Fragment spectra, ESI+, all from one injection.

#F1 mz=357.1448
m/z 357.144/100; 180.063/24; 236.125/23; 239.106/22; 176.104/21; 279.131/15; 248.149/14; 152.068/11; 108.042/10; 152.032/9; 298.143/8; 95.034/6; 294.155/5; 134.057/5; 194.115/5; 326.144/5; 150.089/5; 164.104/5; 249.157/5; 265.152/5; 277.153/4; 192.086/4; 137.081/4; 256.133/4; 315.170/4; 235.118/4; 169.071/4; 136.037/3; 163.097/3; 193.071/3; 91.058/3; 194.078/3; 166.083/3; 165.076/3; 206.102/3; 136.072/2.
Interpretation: Fragments with one fitting formula: 165.076 C6H13O5+, 163.097 C7H15O4+, 137.081 C5H13O4+. tR 0.9 min.

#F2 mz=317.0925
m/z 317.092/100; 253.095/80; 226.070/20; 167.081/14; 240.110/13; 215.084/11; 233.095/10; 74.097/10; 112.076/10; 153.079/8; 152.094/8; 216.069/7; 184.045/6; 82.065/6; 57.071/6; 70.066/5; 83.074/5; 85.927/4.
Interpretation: C14H18N2NaO3S+; most likely C14H18N2O3S as [M+Na]+. No structure assigned. Class: Carboxylic acids and derivatives. Another ion of the same compound would help confirm this. (p = 0.89). tR 0.8 min.
Fragment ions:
  m/z 317.092 C14H18N2NaO3S+ (precursor)
  m/z 253.095 C13H14N2NaO2+
  m/z 216.069 C9H14NO3S+
  m/z 167.081 C8H11N2O2+
  m/z 153.079 C8H11NO2+•
  m/z 112.076 C6H10NO+
  m/z 82.065 C5H8N+
  m/z 74.097 C4H12N+
  m/z 70.066 C4H8N+
  m/z 57.071 C4H9+

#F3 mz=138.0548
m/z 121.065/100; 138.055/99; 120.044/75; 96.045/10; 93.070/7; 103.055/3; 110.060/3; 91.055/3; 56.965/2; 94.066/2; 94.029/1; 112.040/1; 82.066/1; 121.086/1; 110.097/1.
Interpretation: Composition C7H8NO2+; not identified further. tR 0.8 min.

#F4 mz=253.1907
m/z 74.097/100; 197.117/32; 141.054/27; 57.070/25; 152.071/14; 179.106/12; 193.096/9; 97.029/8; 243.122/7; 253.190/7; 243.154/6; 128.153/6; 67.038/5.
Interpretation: Fragments with one fitting formula: 152.071 C8H10NO2+, 97.029 C5H5O2+, 74.097 C4H12N+. tR 0.9 min.

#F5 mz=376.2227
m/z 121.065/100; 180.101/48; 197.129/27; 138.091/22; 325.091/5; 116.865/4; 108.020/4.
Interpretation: C20H30N3O4+; most likely C20H29N3O4 as [M+H]+. No structure assigned. (p = 0.74). tR 0.8 min.
Fragment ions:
  m/z 197.129 C10H17N2O2+
  m/z 180.101 C10H14NO2+
  m/z 138.091 C8H12NO+
  m/z 121.065 C8H9O+

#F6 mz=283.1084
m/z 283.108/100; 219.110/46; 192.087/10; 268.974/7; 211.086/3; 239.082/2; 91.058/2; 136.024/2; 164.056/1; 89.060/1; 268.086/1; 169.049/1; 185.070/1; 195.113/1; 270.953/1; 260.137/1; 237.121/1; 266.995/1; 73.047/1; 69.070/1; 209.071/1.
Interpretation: C11H20N2NaO3S+; most likely C11H20N2O3S as [M+Na]+. No structure assigned. Another ion of the same compound would help confirm this. (p = 0.89). tR 0.8 min.
Fragment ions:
  m/z 283.108 C11H20N2NaO3S+ (precursor)
  m/z 219.110 C10H16N2NaO2+

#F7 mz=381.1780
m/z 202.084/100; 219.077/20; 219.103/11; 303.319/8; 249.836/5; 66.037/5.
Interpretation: Best ion formula, uncertain: C20H26N2NaO4+. (p = 0.74). tR 0.8 min.
Fragment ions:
  m/z 219.103 C14H14NNa+•
  m/z 219.077 C11H11N2O3+
  m/z 202.084 C10H13NNaO2+

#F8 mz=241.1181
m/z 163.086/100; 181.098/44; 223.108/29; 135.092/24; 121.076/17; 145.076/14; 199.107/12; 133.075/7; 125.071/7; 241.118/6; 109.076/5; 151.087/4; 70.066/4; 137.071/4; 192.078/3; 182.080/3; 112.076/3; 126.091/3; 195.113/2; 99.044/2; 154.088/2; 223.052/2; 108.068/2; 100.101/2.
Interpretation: C11H17N2O4+; most likely C11H16N2O4 as [M+H]+. No structure assigned. (p = 0.88). tR 0.8 min.
Fragment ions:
  m/z 241.118 C11H17N2O4+ (precursor)
  m/z 223.108 C11H15N2O3+
  m/z 199.107 C9H15N2O3+
  m/z 181.098 C9H13N2O2+
  m/z 163.086 C9H11N2O+
  m/z 151.087 C8H11N2O+
  m/z 145.076 C9H9N2+
  m/z 135.092 C8H11N2+
  m/z 133.075 C8H9N2+
  m/z 125.071 C6H9N2O+
  m/z 121.076 C7H9N2+
  m/z 109.076 C6H9N2+
  m/z 70.066 C4H8N+

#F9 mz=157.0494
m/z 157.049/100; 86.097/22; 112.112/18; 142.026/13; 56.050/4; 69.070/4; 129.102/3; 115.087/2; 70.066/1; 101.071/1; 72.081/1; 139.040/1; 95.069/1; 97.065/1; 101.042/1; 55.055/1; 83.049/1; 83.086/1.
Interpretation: No confident match or formula. tR 0.9 min.

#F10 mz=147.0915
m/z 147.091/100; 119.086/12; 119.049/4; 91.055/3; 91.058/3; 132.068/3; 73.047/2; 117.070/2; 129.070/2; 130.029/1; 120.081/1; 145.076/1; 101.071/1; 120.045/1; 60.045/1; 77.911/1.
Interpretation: C9H11N2+; most likely C9H10N2 as [M+H]+. No structure assigned. tR 0.8 min.

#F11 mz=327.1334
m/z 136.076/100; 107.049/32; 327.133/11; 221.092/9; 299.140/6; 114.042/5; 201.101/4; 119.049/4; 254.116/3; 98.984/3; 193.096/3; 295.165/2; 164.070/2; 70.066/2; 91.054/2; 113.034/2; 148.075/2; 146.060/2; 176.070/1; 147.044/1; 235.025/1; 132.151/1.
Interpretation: [M+H]+ of C18H18N2O4; probably O=C1NC(Cc2ccc(O)cc2)C(=O)NC1Cc1ccc(O)cc1 or a near isomer. Class: Carboxylic acids and derivatives. (p = 0.78). tR 0.7 min.
Fragment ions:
  m/z 327.133 C18H19N2O4+ (precursor)
  m/z 299.140 C17H19N2O3+
  m/z 221.092 C11H13N2O3+
  m/z 201.101 C12H13N2O+
  m/z 136.076 C8H10NO+
  m/z 107.049 C7H7O+
Candidates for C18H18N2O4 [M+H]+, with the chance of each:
  O=C1NC(Cc2ccc(O)cc2)C(=O)NC1Cc1ccc(O)cc1 78%
  none of these 22%

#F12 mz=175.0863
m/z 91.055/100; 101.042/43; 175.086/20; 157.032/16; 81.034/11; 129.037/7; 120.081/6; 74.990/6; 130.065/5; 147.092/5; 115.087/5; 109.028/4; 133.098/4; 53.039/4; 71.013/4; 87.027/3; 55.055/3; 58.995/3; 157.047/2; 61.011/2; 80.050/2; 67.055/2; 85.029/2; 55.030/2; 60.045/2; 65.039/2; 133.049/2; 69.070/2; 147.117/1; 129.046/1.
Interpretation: C10H11N2O+; most likely C10H10N2O as [M+H]+. No structure assigned. (p = 0.81). tR 0.7 min.
Fragment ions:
  m/z 175.086 C10H11N2O+ (precursor)
  m/z 147.092 C9H11N2+
  m/z 130.065 C9H8N+
  m/z 120.081 C8H10N+
  m/z 91.055 C7H7+
  m/z 81.034 C5H5O+

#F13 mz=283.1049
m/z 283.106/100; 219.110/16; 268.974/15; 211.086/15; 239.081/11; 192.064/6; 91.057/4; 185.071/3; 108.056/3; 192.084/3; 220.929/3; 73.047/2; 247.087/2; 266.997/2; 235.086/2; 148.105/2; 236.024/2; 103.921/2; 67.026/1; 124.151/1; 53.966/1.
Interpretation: Best ion formula, uncertain: C14H16N2NaO3+. tR 0.9 min.

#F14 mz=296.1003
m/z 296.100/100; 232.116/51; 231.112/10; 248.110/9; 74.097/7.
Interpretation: Composition C14H15N3NaO3+; not identified further. Another ion of the same compound would help confirm this. tR 1.0 min.

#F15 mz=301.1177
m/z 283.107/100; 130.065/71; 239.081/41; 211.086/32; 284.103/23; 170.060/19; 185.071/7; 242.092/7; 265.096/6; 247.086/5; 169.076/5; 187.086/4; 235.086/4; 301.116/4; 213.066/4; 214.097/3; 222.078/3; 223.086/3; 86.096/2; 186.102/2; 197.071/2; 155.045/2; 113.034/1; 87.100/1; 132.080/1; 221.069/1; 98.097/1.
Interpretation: Likely metal adduct ion. (p = 0.53). tR 0.8 min.

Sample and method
Sample origin: Streptomyces sp.
Instrument: Q Exactive HF
Project: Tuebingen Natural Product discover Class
Tags: Natural compounds, Streptomyces
